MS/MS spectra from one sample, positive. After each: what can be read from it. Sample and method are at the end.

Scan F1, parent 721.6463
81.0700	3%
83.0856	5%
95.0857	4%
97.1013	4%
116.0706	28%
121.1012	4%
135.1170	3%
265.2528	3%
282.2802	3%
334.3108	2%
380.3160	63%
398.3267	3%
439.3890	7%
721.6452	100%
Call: Ranked ion formulas (unconfirmed): C44H85N2O5+ (score 0.34, explains 93%). Low-mass fragments fit 121.1012 C9H13+, 116.0706 C5H10NO2+, 97.1013 C7H13+, 95.0857 C7H11+, 83.0856 C6H11+. Elutes at 9.1 min.

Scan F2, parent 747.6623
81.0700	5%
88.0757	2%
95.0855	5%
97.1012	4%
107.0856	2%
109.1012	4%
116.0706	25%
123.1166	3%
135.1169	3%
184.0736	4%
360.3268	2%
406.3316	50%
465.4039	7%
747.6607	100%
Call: Ranked ion formulas (unconfirmed): C46H87N2O5+ (score 0.20, explains 92%). Low-mass fragments fit 116.0706 C5H10NO2+, 109.1012 C8H13+, 97.1012 C7H13+, 95.0855 C7H11+, 81.0700 C6H9+. Elutes at 9.1 min.

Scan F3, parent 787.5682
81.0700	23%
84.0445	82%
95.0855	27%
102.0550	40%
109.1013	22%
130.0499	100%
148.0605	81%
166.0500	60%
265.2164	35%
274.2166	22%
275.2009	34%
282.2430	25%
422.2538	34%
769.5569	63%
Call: Tentative composition C42H79N2O11+. Elutes at 9.1 min.

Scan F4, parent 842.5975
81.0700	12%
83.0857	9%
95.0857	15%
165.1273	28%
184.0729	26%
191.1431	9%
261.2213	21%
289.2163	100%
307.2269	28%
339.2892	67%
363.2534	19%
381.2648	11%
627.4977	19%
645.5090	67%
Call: Low-mass fragments fit 165.1273 C11H17O+, 95.0857 C7H11+, 83.0857 C6H11+, 81.0700 C6H9+. Elutes at 9.1 min.

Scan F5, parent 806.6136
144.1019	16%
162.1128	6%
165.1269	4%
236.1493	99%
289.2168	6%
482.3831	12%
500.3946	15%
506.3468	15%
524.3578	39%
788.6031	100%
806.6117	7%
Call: Precursor loses H2O to 788.6031. Low-mass fragments fit 162.1128 C7H16NO3+, 144.1019 C7H14NO2+. Elutes at 9.2 min.

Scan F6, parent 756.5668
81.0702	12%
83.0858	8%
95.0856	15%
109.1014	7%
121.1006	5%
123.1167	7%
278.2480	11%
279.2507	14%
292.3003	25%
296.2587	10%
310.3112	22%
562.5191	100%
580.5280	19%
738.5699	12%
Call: Low-mass fragments fit 123.1167 C9H15+, 109.1014 C8H13+, 95.0856 C7H11+, 83.0858 C6H11+, 81.0702 C6H9+. Elutes at 9.2 min.

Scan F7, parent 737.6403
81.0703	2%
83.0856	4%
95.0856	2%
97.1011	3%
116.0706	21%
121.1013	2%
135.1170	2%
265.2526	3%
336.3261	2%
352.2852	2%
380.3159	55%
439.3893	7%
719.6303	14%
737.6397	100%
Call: Ranked ion formulas (unconfirmed): C44H85N2O6+ (score 0.88, explains 100%). Top candidate: [M+H]+ of C44H84N2O6. Precursor loses H2O to 719.6303. Low-mass fragments fit 116.0706 C5H10NO2+, 97.1011 C7H13+, 83.0856 C6H11+. Elutes at 9.2 min.

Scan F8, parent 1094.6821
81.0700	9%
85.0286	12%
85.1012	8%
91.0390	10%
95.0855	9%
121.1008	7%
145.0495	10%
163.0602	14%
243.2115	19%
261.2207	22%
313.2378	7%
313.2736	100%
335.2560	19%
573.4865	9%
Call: Low-mass fragments fit 163.0602 C6H11O5+, 145.0495 C6H9O4+, 91.0390 C3H7O3+, 85.0286 C4H5O2+, 81.0700 C6H9+. Elutes at 9.2 min.

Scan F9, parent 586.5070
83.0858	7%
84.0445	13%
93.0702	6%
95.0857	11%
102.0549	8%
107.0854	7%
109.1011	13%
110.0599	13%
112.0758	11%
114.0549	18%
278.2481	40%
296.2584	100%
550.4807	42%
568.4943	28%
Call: A weak lead: Cer 34:1;O5, C34H67NO6, [M+H]+. Elutes at 9.2 min.

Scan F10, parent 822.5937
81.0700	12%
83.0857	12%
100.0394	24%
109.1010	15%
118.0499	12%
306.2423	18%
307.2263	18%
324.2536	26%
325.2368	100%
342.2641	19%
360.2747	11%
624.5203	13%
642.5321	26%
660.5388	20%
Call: Precursor loses C6H10O5 to 660.5388, C6H12O6 to 642.5321. Low-mass fragments fit 118.0499 C4H8NO3+, 109.1010 C8H13+, 100.0394 C4H6NO2+, 83.0857 C6H11+, 81.0700 C6H9+. Elutes at 9.3 min.

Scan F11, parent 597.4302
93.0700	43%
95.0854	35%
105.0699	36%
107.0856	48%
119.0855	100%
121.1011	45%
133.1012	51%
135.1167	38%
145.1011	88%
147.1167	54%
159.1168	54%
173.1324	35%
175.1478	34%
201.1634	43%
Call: Tentative composition C41H57O3+. Elutes at 9.3 min.

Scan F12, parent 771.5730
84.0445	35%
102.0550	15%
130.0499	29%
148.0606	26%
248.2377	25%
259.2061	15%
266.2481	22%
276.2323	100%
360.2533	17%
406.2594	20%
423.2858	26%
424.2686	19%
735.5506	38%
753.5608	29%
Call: Ion C42H79N2O10+, likely [M+H]+ of C42H78N2O10; structure open. Elutes at 9.3 min.

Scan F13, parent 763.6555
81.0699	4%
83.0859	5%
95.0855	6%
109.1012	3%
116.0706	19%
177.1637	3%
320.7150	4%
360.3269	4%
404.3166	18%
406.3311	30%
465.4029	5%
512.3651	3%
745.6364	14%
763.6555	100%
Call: Low-mass fragments fit 116.0706 C5H10NO2+, 109.1012 C8H13+, 95.0855 C7H11+, 83.0859 C6H11+, 81.0699 C6H9+. Elutes at 9.3 min.

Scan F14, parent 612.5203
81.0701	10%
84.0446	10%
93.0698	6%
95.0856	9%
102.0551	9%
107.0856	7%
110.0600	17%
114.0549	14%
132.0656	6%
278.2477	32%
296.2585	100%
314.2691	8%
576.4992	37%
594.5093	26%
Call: A weak lead: Cer 36:2;O5, C36H69NO6, [M+H]+. Elutes at 9.3 min.

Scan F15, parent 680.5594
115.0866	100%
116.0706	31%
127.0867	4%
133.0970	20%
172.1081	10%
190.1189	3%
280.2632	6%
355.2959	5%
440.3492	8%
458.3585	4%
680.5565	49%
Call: Tentative composition C39H74N3O6+. Elutes at 9.4 min.

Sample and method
Source given for the study: intertidal stromatolite eubacteria ensemble
Mass spectrometer: Q Exactive
Study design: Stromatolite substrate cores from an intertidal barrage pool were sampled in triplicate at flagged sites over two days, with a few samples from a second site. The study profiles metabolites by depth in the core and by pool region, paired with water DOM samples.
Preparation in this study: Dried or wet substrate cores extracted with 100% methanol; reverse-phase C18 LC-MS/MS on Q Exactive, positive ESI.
Time: day 2
Setting: Lower of pool
Method: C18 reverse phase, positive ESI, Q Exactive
Core depth: top
Material: stromatolite substrate core
Extract: methanol (100%)
Study: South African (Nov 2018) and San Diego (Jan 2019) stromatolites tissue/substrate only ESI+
